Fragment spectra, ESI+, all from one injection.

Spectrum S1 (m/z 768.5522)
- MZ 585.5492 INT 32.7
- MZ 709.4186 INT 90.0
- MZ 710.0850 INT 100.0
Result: Tentative composition C41H80NNaO8P+. This scan alone may not settle the call. Some main peaks are unassigned, so the spectrum may be mixed. Observed at 19.7 min.

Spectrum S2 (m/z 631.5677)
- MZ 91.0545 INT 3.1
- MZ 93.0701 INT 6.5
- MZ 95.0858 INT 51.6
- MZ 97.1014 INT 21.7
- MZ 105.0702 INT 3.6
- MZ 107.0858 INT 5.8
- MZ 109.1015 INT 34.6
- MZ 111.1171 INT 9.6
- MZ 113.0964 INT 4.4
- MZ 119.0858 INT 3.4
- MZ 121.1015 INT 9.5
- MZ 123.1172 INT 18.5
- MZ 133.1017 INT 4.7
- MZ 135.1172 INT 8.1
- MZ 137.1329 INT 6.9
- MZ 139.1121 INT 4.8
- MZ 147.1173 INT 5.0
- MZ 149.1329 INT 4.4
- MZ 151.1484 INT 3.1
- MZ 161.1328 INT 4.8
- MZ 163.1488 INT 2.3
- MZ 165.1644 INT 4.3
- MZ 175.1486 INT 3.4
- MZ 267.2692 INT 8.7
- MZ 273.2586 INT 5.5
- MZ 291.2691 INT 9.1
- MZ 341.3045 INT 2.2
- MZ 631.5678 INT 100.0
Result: Ion C41H75O4+, likely [M+H-H2O]+ of C41H76O5; structure open. Class: Glycerolipids. Confidence 0.88. Observed at 19.4 min.
Assigned peaks: 631.5678 precursor; 291.2691 C20H35O+; 273.2586 C20H33+; 267.2692 C18H35O+; 175.1486 C13H19+; 165.1644 C12H21+; 163.1488 C12H19+; 161.1328 C12H17+; 151.1484 C11H19+; 149.1329 C11H17+; 147.1173 C11H15+; 139.1121 C9H15O+; 137.1329 C10H17+; 135.1172 C10H15+; 133.1017 C10H13+; 123.1172 C9H15+; 121.1015 C9H13+; 119.0858 C9H11+; 113.0964 C7H13O+; 111.1171 C8H15+; 109.1015 C8H13+; 107.0858 C8H11+; 105.0702 C8H9+; 97.1014 C7H13+; 95.0858 C7H11+; 93.0701 C7H9+; 91.0545 C7H7+

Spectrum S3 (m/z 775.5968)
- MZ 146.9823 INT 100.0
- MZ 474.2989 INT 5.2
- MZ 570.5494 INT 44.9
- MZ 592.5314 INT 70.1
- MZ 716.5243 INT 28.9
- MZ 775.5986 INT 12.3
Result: Composition C42H84N2O8P+; not identified further. Class: Glycerophospholipids. This scan alone may not settle the call. Confidence 0.90. Observed at 19.6 min.
Assigned peaks: 775.5986 precursor; 716.5243 C39H75NO8P+ (loss of C3H9N); 592.5314 C37H70NO4+ (loss of C5H14NO4P); 570.5494 C38H70N2O+•; 474.2989 C24H45NO6P+

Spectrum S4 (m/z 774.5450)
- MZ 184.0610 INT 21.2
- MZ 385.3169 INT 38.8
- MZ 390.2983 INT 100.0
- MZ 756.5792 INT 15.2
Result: Tentative composition C45H77NO7P+. This scan alone may not settle the call. Observed at 19.9 min.

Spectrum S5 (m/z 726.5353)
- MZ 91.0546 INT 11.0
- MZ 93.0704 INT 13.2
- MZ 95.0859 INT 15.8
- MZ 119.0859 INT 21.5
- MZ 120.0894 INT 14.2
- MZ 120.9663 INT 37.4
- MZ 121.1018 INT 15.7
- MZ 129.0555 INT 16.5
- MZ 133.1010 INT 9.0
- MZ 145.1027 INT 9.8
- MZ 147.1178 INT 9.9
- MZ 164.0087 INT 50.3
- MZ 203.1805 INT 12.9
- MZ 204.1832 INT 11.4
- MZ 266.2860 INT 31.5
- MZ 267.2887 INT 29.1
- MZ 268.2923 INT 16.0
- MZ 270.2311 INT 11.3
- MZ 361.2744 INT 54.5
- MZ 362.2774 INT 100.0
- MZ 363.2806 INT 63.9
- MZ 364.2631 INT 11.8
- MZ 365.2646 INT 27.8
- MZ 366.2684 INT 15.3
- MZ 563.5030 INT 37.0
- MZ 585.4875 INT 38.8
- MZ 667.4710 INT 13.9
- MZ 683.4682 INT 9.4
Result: Tentative composition C41H75NO7P+. The selected precursor is its M+2 isotope peak. Observed at 20.3 min.

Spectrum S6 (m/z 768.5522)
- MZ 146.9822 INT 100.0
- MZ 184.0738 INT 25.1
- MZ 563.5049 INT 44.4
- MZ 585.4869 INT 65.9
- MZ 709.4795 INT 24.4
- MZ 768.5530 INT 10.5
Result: Ion C41H80NNaO8P+, likely [M+Na]+ of C41H80NO8P; structure open. Class: Glycerophospholipids. Confidence 0.74. Observed at 19.7 min.
Assigned peaks: 768.5530 precursor; 709.4795 C38H71NaO8P+ (loss of C3H9N); 585.4869 C36H66NaO4+ (loss of C5H14NO4P); 563.5049 C36H67O4+; 146.9822 C2H5NaO4P+

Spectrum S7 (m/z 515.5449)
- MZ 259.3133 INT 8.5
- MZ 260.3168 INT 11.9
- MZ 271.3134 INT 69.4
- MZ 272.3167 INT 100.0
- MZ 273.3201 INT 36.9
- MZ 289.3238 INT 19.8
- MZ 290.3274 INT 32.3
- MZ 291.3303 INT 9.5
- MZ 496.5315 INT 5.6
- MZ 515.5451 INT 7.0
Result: Likely inorganic or metal-containing ion. This scan alone may not settle the call. Confidence 0.78. Observed at 19.9 min.

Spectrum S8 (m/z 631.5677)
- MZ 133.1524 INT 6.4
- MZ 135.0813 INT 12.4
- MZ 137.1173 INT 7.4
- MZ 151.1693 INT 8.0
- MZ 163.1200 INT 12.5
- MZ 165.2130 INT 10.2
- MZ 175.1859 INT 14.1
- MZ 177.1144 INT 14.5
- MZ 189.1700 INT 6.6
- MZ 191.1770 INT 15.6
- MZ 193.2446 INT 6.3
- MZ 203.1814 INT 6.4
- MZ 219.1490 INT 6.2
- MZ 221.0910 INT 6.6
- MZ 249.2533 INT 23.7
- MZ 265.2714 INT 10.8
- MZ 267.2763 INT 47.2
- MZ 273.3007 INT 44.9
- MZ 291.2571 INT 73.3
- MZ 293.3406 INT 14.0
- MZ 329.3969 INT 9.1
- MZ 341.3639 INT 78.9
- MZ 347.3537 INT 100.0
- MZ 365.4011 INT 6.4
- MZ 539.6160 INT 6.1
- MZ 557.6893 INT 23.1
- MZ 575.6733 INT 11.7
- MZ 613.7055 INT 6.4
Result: Tentative composition C41H75O4+. This scan alone may not settle the call. Some main peaks are unassigned, so the spectrum may be mixed. Observed at 19.4 min.

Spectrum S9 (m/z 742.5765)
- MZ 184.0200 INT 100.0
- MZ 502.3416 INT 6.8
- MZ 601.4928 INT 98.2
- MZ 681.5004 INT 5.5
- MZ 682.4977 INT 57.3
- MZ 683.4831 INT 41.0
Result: Tentative composition C42H81NO7P+. This scan alone may not settle the call. Observed at 20.3 min.

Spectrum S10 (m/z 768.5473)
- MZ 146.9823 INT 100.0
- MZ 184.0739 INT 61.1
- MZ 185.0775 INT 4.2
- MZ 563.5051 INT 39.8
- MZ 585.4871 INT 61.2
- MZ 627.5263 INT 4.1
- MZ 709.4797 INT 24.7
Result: Tentative composition C43H77NO8P+. The selected precursor is its M+2 isotope peak. Observed at 19.5 min.

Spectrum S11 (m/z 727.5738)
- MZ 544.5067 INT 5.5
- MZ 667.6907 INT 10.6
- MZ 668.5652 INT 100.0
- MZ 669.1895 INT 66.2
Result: Ion C39H81N2NaO6P+, likely [M+Na]+ of C39H81N2O6P; structure open. Class: Sphingolipids. This scan alone may not settle the call. Confidence 0.88. Observed at 19.3 min.
Assigned peaks: 544.5067 C34H67NNaO2+ (loss of C5H14NO4P)

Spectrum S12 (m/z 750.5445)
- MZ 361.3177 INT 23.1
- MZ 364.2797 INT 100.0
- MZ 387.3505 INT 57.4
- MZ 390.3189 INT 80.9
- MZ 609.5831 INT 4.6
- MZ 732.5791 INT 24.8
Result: Tentative composition C43H77NO7P+. This scan alone may not settle the call. Observed at 20.4 min.

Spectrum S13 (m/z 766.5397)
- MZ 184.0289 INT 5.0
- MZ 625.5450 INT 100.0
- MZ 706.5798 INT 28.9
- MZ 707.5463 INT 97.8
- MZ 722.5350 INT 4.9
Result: Tentative composition C43H77NO8P+. Observed at 20.2 min.

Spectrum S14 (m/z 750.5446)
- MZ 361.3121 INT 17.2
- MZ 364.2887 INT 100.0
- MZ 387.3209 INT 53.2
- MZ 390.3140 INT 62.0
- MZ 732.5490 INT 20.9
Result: Tentative composition C43H77NO7P+. This scan alone may not settle the call. Observed at 20.5 min.

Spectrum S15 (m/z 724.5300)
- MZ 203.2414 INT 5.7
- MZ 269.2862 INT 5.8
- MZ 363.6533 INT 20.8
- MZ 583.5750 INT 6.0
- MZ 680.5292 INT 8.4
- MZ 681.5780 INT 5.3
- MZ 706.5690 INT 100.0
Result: Tentative composition C41H75NO7P+. This scan alone may not settle the call. Some main peaks are unassigned, so the spectrum may be mixed. Observed at 20.3 min.

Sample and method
Species: Homo sapiens
Instrument: LTQ Orbitrap Velos
Material: cells
Time: 48 h
Treatment: viral protein ORF3a plasmid
Strain: HEK293T
Data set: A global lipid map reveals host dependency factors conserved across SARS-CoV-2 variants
